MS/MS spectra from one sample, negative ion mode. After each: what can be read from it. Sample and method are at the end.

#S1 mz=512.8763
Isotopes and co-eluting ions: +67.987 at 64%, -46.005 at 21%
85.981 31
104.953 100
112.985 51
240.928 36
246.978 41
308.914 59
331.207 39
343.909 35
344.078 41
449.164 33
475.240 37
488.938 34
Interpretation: Likely inorganic or metal-containing ion. Observed at 12.2 min. CE 35.

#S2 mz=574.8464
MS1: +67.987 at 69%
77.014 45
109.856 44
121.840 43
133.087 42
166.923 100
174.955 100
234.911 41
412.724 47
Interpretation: Likely inorganic or metal-containing ion. Observed at 12.3 min. CE 35.

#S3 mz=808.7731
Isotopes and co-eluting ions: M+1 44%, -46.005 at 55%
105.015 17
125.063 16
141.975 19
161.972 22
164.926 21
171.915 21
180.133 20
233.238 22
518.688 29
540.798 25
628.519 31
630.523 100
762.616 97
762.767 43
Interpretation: Ion formula probably C51H102NO5-. A better scan would help confirm this. Much of the strong signal is not assigned to this ion. Observed at 12.6 min. CE 35.

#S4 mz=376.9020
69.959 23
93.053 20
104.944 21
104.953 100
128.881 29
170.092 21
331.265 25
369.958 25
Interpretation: Likely inorganic or metal-containing ion. The spectrum may be mixed. Observed at 12.9 min. CE 35.

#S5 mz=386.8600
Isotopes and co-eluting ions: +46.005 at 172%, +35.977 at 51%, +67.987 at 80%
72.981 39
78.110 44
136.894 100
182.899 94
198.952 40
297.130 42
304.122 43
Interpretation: Likely inorganic or metal-containing ion. Observed at 12.9 min. CE 35.

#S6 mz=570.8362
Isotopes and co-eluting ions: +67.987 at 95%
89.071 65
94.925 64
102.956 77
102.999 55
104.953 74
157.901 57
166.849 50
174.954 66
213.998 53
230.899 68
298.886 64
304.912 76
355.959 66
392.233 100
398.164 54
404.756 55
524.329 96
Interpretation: Likely inorganic or metal-containing ion. Observed at 13.0 min. CE 35.

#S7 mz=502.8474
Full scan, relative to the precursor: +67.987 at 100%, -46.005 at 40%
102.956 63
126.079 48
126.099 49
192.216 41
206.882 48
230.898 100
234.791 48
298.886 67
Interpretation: Likely inorganic or metal-containing ion. Observed at 13.0 min. CE 35.

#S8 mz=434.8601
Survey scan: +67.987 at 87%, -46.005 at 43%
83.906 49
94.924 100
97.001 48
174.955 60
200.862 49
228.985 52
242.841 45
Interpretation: Likely inorganic or metal-containing ion. Observed at 13.3 min. CE 35.

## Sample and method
Sample origin: Homo sapiens
Acquired on: Obitrap ID-X Tribrid
Study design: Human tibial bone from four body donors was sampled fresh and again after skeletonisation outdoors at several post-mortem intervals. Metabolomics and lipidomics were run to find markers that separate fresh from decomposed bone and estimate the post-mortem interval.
Material: tibial bone
Method: HILIC, negative ESI, metabolomics
Decomposition stage: Fresh
Clinical group: deceased body donor
Time: 2-10 days (fresh, pre-placement)
Study: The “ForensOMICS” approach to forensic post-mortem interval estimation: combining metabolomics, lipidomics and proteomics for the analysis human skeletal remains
